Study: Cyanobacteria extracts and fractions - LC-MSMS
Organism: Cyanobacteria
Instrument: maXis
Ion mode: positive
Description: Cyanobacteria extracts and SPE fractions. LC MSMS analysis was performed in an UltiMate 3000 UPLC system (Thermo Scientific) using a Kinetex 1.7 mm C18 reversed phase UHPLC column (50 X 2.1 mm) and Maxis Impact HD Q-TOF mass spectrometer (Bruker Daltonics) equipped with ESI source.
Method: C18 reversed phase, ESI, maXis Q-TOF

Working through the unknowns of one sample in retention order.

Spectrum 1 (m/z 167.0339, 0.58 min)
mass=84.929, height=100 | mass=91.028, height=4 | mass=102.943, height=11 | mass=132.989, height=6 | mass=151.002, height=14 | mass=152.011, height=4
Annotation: Likely inorganic or metal-containing ion.

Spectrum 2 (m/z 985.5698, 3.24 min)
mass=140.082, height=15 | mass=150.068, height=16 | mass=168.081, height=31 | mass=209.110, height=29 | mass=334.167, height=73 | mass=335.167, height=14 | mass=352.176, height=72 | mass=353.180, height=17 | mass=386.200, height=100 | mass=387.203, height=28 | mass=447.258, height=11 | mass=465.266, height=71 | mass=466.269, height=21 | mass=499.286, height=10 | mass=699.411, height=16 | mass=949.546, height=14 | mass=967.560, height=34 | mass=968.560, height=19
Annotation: Mass differences fit H2O to 967.560, 2 H2O to 949.546. No confident formula. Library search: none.

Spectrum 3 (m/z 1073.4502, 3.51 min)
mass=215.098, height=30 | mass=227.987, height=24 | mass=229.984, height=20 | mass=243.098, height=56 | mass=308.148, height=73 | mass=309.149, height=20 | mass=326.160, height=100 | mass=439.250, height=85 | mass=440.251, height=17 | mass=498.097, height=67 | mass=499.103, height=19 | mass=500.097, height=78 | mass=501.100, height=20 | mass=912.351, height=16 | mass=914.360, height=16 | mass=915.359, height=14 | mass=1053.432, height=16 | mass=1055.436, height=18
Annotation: Mass differences fit H2O to 1055.436, HF to 1053.432. No confident formula. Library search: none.

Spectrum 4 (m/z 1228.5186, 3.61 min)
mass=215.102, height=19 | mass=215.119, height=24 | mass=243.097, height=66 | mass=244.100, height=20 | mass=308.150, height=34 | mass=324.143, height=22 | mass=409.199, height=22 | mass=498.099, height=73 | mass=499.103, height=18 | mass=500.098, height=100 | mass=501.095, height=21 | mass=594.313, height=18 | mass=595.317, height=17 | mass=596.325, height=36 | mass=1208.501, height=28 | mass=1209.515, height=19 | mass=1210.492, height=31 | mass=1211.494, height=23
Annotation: Mass differences fit NH3 to 1211.494, HF to 1208.501. No confident formula. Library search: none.

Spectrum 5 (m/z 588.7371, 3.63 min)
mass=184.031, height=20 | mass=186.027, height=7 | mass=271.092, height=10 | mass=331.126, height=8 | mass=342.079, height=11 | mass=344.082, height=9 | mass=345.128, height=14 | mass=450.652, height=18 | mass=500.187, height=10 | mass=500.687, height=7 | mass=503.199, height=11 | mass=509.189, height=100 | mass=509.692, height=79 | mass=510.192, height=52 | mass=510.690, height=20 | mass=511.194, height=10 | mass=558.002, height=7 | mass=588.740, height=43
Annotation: Mass differences fit C6H6 to 510.690. No confident formula. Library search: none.

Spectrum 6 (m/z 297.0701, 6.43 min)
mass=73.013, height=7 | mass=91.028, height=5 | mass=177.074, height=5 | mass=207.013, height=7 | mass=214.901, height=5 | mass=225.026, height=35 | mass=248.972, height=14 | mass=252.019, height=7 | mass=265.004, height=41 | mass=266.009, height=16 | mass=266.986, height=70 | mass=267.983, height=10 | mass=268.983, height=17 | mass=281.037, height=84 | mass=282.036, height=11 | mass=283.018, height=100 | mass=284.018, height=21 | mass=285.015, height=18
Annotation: Likely metal adduct ion.

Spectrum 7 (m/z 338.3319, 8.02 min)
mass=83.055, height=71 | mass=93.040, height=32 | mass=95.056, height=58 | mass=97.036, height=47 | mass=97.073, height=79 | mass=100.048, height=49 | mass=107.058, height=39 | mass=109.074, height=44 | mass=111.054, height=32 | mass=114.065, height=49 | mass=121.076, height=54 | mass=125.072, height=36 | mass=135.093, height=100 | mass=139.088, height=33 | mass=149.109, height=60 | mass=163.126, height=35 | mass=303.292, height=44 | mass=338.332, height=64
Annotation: Mass differences fit H2O + NH3 to 303.292. No confident formula. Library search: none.

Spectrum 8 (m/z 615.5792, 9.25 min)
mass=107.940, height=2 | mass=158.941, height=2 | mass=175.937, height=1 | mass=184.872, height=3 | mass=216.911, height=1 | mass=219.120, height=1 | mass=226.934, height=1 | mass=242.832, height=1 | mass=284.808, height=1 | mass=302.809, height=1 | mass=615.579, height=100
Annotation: Likely inorganic or metal-containing ion. This scan alone may not settle the call.

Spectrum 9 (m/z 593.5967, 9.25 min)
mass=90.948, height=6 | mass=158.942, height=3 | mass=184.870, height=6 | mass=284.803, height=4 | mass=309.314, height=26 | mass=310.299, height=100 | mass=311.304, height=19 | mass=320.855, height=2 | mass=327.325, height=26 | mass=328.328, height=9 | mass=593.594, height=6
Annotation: Tentative formulas, best first: C38H77N2O2+ (55% of fragment height). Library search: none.

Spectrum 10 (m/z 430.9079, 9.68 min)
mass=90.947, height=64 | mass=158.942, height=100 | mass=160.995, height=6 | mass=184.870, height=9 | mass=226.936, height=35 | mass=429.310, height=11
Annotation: Likely inorganic or metal-containing ion.

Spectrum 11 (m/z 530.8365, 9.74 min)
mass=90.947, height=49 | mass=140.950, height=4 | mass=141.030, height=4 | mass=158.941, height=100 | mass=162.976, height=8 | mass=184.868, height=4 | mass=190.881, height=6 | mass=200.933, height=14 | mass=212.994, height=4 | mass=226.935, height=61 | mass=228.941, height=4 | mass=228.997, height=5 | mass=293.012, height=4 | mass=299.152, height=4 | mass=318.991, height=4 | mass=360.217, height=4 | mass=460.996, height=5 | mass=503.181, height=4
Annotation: Likely inorganic or metal-containing ion.

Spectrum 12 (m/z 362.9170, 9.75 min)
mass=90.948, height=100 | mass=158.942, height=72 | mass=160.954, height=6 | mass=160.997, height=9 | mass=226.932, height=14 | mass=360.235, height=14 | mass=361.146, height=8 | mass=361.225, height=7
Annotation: Likely inorganic or metal-containing ion.

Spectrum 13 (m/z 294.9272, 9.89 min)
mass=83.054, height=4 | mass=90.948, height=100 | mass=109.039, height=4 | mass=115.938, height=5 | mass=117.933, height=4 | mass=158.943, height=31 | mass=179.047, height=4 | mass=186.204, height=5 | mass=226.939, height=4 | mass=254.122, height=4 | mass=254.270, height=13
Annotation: Likely inorganic or metal-containing ion.

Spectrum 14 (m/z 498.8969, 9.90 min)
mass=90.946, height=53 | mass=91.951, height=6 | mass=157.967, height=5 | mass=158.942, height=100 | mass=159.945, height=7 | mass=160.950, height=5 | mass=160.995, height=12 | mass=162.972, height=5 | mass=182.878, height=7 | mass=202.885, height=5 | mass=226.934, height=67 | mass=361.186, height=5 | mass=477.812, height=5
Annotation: Likely inorganic or metal-containing ion.

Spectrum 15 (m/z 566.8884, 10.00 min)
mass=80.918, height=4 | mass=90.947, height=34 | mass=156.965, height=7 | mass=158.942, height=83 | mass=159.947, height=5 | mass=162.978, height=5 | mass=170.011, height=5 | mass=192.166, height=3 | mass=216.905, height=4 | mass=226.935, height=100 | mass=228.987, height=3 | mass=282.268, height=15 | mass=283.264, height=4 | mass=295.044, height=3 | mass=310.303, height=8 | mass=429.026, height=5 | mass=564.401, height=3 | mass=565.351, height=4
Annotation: Likely inorganic or metal-containing ion.

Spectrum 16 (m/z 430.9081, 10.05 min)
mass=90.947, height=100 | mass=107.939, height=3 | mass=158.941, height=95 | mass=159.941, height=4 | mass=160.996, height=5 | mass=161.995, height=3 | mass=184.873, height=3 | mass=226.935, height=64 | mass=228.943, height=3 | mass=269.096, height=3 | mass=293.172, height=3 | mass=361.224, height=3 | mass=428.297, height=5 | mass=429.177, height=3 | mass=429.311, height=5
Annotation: Likely inorganic or metal-containing ion.

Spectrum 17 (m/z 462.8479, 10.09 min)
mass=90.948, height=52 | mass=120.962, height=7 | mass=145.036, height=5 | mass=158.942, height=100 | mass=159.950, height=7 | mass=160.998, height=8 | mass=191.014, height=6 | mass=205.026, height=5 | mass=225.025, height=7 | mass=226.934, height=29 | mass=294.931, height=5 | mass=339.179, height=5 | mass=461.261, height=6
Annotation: Likely inorganic or metal-containing ion.

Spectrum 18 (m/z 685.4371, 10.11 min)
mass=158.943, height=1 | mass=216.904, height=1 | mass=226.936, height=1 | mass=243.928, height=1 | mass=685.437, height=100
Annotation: The ion is C42H63NaO4P+. Another ion of the same compound would help confirm this.

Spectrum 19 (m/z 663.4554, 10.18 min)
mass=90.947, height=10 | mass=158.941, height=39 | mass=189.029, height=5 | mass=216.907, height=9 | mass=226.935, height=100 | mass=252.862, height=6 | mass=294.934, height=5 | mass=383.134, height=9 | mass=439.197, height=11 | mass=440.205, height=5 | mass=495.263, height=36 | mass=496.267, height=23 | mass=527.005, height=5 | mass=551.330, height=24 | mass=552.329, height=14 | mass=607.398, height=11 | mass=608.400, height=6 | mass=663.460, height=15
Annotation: The ion is C42H64O4P+. This scan alone may not settle the call. Some main peaks are unassigned, so the spectrum may be mixed.

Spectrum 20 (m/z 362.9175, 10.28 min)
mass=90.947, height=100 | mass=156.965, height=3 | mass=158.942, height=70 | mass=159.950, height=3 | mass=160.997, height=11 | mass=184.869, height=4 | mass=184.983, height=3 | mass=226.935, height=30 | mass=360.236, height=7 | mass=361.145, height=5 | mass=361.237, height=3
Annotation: Likely inorganic or metal-containing ion.

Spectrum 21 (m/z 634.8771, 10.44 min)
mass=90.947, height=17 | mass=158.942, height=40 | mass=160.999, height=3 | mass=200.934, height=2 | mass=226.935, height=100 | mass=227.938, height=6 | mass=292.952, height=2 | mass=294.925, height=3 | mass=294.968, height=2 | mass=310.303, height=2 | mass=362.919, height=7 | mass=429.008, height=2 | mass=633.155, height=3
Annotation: Likely inorganic or metal-containing ion.

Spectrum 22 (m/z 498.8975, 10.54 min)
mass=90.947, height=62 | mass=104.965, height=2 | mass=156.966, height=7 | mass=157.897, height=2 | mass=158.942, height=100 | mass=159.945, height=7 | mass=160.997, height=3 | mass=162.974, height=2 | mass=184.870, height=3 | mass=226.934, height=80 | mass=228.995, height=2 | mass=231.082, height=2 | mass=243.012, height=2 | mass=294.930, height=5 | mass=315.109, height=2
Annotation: Likely inorganic or metal-containing ion.

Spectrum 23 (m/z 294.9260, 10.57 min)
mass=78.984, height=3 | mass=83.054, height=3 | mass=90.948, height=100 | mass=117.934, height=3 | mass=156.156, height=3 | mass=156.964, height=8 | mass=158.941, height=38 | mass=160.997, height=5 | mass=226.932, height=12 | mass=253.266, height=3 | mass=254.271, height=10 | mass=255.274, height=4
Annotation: Likely inorganic or metal-containing ion.

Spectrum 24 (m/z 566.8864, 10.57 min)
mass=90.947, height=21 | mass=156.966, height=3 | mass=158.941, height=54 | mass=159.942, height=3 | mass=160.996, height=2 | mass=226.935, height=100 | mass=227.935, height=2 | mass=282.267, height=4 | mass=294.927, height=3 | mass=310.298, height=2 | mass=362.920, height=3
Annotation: Likely inorganic or metal-containing ion.

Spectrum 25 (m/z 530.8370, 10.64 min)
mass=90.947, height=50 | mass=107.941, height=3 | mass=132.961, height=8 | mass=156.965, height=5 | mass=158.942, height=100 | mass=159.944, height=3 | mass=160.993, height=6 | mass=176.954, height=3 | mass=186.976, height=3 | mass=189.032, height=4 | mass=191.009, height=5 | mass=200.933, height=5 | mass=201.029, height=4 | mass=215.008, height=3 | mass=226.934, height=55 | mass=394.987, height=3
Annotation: Likely inorganic or metal-containing ion.
